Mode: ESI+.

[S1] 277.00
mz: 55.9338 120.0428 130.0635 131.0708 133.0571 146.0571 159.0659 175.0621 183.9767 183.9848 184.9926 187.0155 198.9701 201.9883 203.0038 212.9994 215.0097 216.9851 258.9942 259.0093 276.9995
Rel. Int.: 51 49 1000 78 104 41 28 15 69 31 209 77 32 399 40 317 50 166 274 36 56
Reads as inorganic or metal-containing ion. A better scan would help confirm this. Confidence 0.78. It comes off at 390 s.

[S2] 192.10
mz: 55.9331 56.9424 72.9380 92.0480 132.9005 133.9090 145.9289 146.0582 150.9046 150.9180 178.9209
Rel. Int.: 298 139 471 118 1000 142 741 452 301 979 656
Reads as inorganic or metal-containing ion. Confidence 0.80. It comes off at 392 s.

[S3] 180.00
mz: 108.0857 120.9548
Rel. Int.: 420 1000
Reads as inorganic or metal-containing ion. A better scan would help confirm this. Confidence 0.78. It comes off at 393 s.

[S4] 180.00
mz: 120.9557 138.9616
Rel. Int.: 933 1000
Reads as inorganic or metal-containing ion. A better scan would help confirm this. Confidence 0.78. It comes off at 396 s.

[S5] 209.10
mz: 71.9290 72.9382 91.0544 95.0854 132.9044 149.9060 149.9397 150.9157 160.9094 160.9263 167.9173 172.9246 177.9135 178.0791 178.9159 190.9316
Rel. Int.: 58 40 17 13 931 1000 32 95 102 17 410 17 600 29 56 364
Reads as inorganic or metal-containing ion. Confidence 0.80. The spectrum may be mixed. It comes off at 398 s.

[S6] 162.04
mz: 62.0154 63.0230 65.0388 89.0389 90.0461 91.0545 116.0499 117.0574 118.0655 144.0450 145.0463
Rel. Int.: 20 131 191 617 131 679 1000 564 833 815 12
No formula scored well. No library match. It comes off at 402 s.

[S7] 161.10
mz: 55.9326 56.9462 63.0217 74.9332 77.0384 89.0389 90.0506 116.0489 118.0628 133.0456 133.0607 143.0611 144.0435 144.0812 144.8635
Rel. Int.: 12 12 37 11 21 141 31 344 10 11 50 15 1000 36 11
Reads as inorganic or metal-containing ion. A better scan would help confirm this. Confidence 0.78. The spectrum may be mixed. It comes off at 403 s.

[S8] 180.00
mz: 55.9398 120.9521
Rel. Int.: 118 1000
Reads as inorganic or metal-containing ion. A better scan would help confirm this. Confidence 0.78. It comes off at 406 s.

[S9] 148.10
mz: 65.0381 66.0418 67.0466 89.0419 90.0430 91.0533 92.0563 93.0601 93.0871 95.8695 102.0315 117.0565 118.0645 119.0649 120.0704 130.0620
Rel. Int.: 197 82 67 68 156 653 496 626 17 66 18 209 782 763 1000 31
Reads as inorganic or metal-containing ion. A better scan would help confirm this. Confidence 0.78. The spectrum may be mixed. It comes off at 410 s.

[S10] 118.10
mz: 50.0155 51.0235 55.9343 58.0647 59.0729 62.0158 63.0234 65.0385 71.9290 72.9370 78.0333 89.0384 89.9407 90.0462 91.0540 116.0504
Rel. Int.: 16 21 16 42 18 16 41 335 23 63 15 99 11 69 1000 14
No formula scored well. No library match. It comes off at 410 s.

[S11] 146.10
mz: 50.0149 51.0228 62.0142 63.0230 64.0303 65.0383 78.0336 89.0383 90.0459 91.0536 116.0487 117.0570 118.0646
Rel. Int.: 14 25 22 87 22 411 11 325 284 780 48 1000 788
Reads as inorganic or metal-containing ion. A better scan would help confirm this. Confidence 0.78. It comes off at 410 s.

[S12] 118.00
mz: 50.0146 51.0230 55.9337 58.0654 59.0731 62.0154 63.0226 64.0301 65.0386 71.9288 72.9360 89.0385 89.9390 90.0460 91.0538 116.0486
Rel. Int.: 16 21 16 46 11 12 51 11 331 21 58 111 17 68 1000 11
Reads as inorganic or metal-containing ion. A better scan would help confirm this. Confidence 0.78. It comes off at 411 s.

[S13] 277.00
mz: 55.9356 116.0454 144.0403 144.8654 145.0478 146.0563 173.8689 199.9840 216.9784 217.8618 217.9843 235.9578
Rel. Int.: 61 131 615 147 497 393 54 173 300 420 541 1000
Reads as inorganic or metal-containing ion. A better scan would help confirm this. Confidence 0.78. It comes off at 411 s.

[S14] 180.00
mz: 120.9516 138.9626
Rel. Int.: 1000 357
Reads as inorganic or metal-containing ion. A better scan would help confirm this. Confidence 0.78. It comes off at 411 s.

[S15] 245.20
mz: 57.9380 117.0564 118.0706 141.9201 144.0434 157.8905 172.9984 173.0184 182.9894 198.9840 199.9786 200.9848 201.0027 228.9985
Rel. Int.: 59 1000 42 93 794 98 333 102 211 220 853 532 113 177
Reads as inorganic or metal-containing ion. A better scan would help confirm this. Confidence 0.78. It comes off at 411 s.

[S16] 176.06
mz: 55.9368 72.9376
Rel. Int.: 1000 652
Reads as inorganic or metal-containing ion. A better scan would help confirm this. Confidence 0.78. It comes off at 415 s.

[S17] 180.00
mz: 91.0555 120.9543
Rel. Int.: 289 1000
Reads as inorganic or metal-containing ion. A better scan would help confirm this. Confidence 0.78. It comes off at 416 s.

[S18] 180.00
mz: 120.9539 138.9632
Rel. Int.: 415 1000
Reads as inorganic or metal-containing ion. A better scan would help confirm this. Confidence 0.78. It comes off at 419 s.

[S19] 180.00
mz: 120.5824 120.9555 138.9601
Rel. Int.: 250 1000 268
Reads as inorganic or metal-containing ion. A better scan would help confirm this. Confidence 0.78. It comes off at 422 s.

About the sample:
MS platform: ABI Sciex 5600 TripleTOF
Study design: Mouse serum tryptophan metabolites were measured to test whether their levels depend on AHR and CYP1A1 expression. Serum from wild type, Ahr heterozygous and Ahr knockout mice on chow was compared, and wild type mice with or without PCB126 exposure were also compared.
Run type: standard
This injection: chromatography: Reversed phase; ACQUITY UPLC BEH C18 (100 x 2.1mm,1.7um); material: Blood (serum)
Title: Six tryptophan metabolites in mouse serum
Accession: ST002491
